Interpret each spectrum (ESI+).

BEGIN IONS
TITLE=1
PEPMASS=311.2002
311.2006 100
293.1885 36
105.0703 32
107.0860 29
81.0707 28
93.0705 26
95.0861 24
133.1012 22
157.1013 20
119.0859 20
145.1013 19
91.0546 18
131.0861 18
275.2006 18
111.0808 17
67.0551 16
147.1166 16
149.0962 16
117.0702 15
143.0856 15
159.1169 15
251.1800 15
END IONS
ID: Composition C21H27O2+; not identified further. Energy setting: 27.5.
Peaks: m/z 67.0551 C5H7+ | m/z 81.0707 C6H9+ | m/z 91.0546 C7H7+ | m/z 93.0705 C7H9+ | m/z 95.0861 C7H11+ | m/z 105.0703 C8H9+ | m/z 107.0860 C8H11+ | m/z 111.0808 C7H11O+ | m/z 117.0702 C9H9+ | m/z 119.0859 C9H11+ | m/z 131.0861 C10H11+ | m/z 133.1012 C10H13+ | m/z 143.0856 C11H11+ | m/z 145.1013 C11H13+ | m/z 147.1166 C11H15+ | m/z 149.0962 C10H13O+ | m/z 157.1013 C12H13+ | m/z 159.1169 C12H15+ | m/z 251.1800 C19H23+ loss of C2H4O2 | m/z 311.2006 C21H27O2+ (precursor)

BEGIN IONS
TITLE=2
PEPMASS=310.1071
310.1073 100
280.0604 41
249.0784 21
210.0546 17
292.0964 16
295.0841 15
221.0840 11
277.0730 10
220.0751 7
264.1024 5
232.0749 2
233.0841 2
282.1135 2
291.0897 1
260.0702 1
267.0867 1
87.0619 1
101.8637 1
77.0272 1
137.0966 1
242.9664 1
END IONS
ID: [M+H]+ of C18H15NO4; a weak lead is Piperolactam C, COc1c(OC)c(OC)c2c3c(cc4ccccc42)NC(=O)c13 or something close to it. Energy setting: 27.5.
Structure candidates for C18H15NO4 [M+H]+, most likely first: Piperolactam C, COc1c(OC)c(OC)c2c3c(cc4ccccc42)NC(=O)c13 7% | COc1cc2ccnc3c2c(c1O)-c1ccc(O)cc1C3(C)O (in silico) 4% | COc1cccc2c1-c1ccc3[nH]c(=O)cc(C)c3c1C(O)O2 4% | something else 85%
Peaks: m/z 210.0546 C13H8NO2+ | m/z 220.0751 C15H10NO+ loss of C3H6O3 | m/z 221.0840 C15H11NO+• | m/z 232.0749 C16H10NO+ loss of C2H6O3 | m/z 249.0784 C16H11NO2+• | m/z 264.1024 C17H14NO2+ loss of CH2O2 | m/z 277.0730 C17H11NO3+• | m/z 280.0604 C16H10NO4+ loss of C2H6 | m/z 282.1135 C17H16NO3+ loss of CO | m/z 292.0964 C18H14NO3+ loss of H2O | m/z 295.0841 C17H13NO4+• | m/z 310.1073 C18H16NO4+ (precursor)

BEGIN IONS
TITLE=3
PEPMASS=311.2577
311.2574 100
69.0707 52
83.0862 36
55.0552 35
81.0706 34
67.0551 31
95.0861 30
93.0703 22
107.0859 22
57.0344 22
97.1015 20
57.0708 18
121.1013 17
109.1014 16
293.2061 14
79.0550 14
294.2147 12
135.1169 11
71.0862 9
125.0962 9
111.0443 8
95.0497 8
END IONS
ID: Tentatively the lipid MG 16:1 (C19H36O4, [M+H-H2O]+). Energy setting: 27.5.
Peaks: m/z 55.0552 C4H7+ | m/z 57.0344 C3H5O+ | m/z 57.0708 C4H9+ | m/z 67.0551 C5H7+ | m/z 69.0707 C5H9+ | m/z 71.0862 C5H11+ | m/z 79.0550 C6H7+ | m/z 81.0706 C6H9+ | m/z 83.0862 C6H11+ | m/z 93.0703 C7H9+ | m/z 95.0497 C6H7O+ | m/z 95.0861 C7H11+ | m/z 97.1015 C7H13+ | m/z 107.0859 C8H11+ | m/z 109.1014 C8H13+ | m/z 111.0443 C6H7O2+ | m/z 121.1013 C9H13+ | m/z 125.0962 C8H13O+ | m/z 135.1169 C10H15+ | m/z 311.2574 C19H35O3+ (precursor)

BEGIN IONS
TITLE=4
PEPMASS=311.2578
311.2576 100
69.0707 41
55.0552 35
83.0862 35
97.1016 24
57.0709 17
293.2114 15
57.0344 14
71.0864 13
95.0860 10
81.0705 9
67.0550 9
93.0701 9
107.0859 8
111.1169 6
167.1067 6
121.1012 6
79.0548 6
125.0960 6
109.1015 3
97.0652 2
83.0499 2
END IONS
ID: Tentatively the lipid MG 16:1 (C19H36O4, [M+H-H2O]+). Energy setting: 27.5.
Peaks: m/z 55.0552 C4H7+ | m/z 57.0344 C3H5O+ | m/z 57.0709 C4H9+ | m/z 67.0550 C5H7+ | m/z 69.0707 C5H9+ | m/z 71.0864 C5H11+ | m/z 79.0548 C6H7+ | m/z 81.0705 C6H9+ | m/z 83.0499 C5H7O+ | m/z 83.0862 C6H11+ | m/z 93.0701 C7H9+ | m/z 95.0860 C7H11+ | m/z 97.0652 C6H9O+ | m/z 97.1016 C7H13+ | m/z 107.0859 C8H11+ | m/z 109.1015 C8H13+ | m/z 111.1169 C8H15+ | m/z 121.1012 C9H13+ | m/z 125.0960 C8H13O+ | m/z 167.1067 C10H15O2+ | m/z 311.2576 C19H35O3+ (precursor)

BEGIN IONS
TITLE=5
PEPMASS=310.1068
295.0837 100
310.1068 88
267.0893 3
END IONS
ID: C18H16NO4+; most likely C18H15NO4 as [M+H]+. No structure assigned. Energy setting: 27.5.
Structure candidates for C18H15NO4 [M+H]+, most likely first: Lunamarine, COc1ccc2c(=O)cc(-c3ccc4c(c3)OCO4)n(C)c2c1 37% | something else 63%
Peaks: m/z 295.0837 C17H13NO4+• | m/z 310.1068 C18H16NO4+ (precursor)

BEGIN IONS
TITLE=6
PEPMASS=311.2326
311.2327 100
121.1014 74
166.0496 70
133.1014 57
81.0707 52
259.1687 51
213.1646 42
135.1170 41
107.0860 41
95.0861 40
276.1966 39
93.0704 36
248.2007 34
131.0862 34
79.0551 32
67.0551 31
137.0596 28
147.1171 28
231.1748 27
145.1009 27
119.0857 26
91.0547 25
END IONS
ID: Precursor loses H2O + NH3 to 276.1966. By mass alone: 147.1171 C11H15+, 145.1009 C11H13+, 135.1170 C10H15+, 133.1014 C10H13+, 121.1014 C9H13+, 119.0857 C9H11+, 107.0860 C8H11+, 95.0861 C7H11+, 93.0704 C7H9+, 91.0547 C7H7+. Commonly read as 91.0547 (benzyl or tropylium), though other structures fit. Energy setting: 27.5.

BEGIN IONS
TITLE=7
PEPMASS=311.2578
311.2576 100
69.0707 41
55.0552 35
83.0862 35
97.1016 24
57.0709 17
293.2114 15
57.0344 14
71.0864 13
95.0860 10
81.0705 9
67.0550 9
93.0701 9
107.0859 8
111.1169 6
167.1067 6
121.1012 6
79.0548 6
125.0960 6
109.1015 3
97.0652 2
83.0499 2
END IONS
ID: Tentatively the lipid MG 16:1 (C19H36O4, [M+H-H2O]+). Energy setting: 27.5.
Peaks: m/z 55.0552 C4H7+ | m/z 57.0344 C3H5O+ | m/z 57.0709 C4H9+ | m/z 67.0550 C5H7+ | m/z 69.0707 C5H9+ | m/z 71.0864 C5H11+ | m/z 79.0548 C6H7+ | m/z 81.0705 C6H9+ | m/z 83.0499 C5H7O+ | m/z 83.0862 C6H11+ | m/z 93.0701 C7H9+ | m/z 95.0860 C7H11+ | m/z 97.0652 C6H9O+ | m/z 97.1016 C7H13+ | m/z 107.0859 C8H11+ | m/z 109.1015 C8H13+ | m/z 111.1169 C8H15+ | m/z 121.1012 C9H13+ | m/z 125.0960 C8H13O+ | m/z 167.1067 C10H15O2+ | m/z 311.2576 C19H35O3+ (precursor)

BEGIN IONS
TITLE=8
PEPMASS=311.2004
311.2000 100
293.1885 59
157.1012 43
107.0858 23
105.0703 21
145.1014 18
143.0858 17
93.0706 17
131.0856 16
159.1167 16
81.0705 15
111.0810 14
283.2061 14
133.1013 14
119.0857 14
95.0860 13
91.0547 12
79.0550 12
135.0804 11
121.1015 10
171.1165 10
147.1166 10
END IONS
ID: Composition C21H27O2+; not identified further. Energy setting: 27.5.
Peaks: m/z 79.0550 C6H7+ | m/z 81.0705 C6H9+ | m/z 91.0547 C7H7+ | m/z 93.0706 C7H9+ | m/z 95.0860 C7H11+ | m/z 105.0703 C8H9+ | m/z 107.0858 C8H11+ | m/z 111.0810 C7H11O+ | m/z 119.0857 C9H11+ | m/z 121.1015 C9H13+ | m/z 131.0856 C10H11+ | m/z 133.1013 C10H13+ | m/z 135.0804 C9H11O+ | m/z 143.0858 C11H11+ | m/z 145.1014 C11H13+ | m/z 147.1166 C11H15+ | m/z 157.1012 C12H13+ | m/z 159.1167 C12H15+ | m/z 171.1165 C13H15+ | m/z 283.2061 C20H27O+ loss of CO | m/z 311.2000 C21H27O2+ (precursor)

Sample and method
Source given for the study: Coptis chinensis
Instrument: Q Exactive
Title: Reference metabolome of Coptis chinensis, several tissues, redundant spectra removed
